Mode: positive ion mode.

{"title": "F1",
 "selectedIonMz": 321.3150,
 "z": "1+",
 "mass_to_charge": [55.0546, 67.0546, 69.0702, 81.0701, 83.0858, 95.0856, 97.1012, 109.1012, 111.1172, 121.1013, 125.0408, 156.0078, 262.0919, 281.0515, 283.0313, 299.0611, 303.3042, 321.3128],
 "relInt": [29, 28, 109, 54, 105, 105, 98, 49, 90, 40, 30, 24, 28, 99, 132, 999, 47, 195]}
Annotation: Reads as siloxane background ion. Estimated probability 0.95. tR 166 s.

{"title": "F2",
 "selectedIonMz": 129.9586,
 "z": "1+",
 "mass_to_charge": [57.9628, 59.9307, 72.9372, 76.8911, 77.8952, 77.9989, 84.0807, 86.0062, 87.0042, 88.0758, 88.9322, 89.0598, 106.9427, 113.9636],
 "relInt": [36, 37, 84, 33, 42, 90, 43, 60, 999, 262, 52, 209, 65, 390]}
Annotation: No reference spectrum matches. No confident formula. tR 167 s.

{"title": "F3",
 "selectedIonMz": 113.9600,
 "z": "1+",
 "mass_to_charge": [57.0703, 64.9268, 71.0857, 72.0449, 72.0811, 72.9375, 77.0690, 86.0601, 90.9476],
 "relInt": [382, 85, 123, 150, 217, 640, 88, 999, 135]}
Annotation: Reads as inorganic or metal-containing ion. A better scan would help confirm this. Estimated probability 0.78. tR 176 s.

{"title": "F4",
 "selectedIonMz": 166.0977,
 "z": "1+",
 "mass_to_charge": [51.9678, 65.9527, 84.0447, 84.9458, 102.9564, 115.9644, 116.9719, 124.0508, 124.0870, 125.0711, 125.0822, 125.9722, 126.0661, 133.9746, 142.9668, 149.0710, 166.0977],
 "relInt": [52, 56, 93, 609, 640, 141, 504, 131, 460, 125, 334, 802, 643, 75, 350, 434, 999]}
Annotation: Ion formula probably C8H12N3O+. A better scan would help confirm this. tR 179 s.

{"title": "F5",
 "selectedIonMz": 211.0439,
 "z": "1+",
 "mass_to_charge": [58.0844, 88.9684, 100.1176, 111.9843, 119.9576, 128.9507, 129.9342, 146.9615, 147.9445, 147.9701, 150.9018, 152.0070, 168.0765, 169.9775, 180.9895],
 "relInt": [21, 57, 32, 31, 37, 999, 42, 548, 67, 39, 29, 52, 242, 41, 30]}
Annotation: Reads as inorganic or metal-containing ion. Estimated probability 0.80. tR 179 s.

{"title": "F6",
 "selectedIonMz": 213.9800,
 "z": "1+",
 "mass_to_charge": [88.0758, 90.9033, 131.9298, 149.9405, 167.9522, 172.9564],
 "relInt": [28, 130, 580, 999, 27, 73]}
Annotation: Reads as inorganic or metal-containing ion. Estimated probability 0.80. tR 183 s.

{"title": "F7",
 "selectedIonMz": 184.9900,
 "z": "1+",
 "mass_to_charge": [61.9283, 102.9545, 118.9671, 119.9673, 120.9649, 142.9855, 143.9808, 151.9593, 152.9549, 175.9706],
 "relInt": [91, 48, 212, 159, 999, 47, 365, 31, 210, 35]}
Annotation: Reads as inorganic or metal-containing ion. Estimated probability 0.80. tR 184 s.

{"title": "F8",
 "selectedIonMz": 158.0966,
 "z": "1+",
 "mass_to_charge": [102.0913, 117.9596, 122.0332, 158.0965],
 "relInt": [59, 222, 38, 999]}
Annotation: Reads as inorganic or metal-containing ion. A better scan would help confirm this. Estimated probability 0.78. tR 185 s.

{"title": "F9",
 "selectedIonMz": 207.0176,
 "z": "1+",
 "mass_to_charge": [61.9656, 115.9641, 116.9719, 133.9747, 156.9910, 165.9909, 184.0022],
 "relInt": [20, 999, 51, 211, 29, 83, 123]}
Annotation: Reads as inorganic or metal-containing ion. Estimated probability 0.80. tR 185 s.

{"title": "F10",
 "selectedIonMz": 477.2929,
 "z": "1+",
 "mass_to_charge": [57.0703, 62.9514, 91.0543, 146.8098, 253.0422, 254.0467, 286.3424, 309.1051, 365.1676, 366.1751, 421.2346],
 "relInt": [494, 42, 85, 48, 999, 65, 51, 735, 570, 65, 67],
 "ion": ["C4H9+", "", "C7H7+", "", "", "", "", "C16H19FO3P+ (loss of C12H24)", "C20H27FO3P+ (loss of C8H16)", "", ""]}
Annotation: Ion formula probably C28H43FO3P+. Estimated probability 0.62. tR 185 s.
Structure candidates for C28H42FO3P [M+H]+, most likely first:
  CC(C)(C)c1ccc(OP(=O)(F)Oc2ccc(C(C)(C)C)cc2C(C)(C)C)c(C(C)(C)C)c1: 32%
  none of these: 68%

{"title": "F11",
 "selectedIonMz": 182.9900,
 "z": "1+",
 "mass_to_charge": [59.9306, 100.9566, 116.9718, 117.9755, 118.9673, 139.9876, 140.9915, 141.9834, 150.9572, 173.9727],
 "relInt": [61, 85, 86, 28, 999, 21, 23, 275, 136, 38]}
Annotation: Reads as inorganic or metal-containing ion. Estimated probability 0.80. tR 188 s.

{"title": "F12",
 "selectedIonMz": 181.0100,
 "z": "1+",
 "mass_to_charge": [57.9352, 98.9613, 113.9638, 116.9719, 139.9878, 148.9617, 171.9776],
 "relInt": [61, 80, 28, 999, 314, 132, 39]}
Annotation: Reads as inorganic or metal-containing ion. Estimated probability 0.80. tR 188 s.

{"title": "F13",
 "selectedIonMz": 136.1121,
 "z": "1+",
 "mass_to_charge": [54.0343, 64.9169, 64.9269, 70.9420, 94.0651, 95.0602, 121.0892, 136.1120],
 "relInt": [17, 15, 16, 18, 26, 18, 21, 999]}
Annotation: Ion formula C9H14N+; adduct and structure open. tR 189 s.

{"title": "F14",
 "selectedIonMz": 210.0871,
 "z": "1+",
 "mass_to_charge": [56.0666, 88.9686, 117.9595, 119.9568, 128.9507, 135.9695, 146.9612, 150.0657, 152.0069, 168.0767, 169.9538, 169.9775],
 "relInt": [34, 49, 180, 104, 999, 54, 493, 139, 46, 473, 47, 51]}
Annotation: Ion C9H12N3O3+, likely [M+H]+ of C9H11N3O3; structure open. Much of the strong signal is not assigned to this ion. tR 192 s.

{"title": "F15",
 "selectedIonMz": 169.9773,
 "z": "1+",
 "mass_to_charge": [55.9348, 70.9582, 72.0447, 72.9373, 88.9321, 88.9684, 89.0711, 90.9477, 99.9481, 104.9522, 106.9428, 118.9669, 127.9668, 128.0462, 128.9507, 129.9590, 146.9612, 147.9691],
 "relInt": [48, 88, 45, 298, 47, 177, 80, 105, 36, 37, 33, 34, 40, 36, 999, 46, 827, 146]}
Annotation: Reads as inorganic or metal-containing ion. Estimated probability 0.80. tR 194 s.

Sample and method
Mass spectrometer: Q Exactive
Run type: blank
Method: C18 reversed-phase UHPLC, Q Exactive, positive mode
Project: SEED - Rat Cecum
Accession: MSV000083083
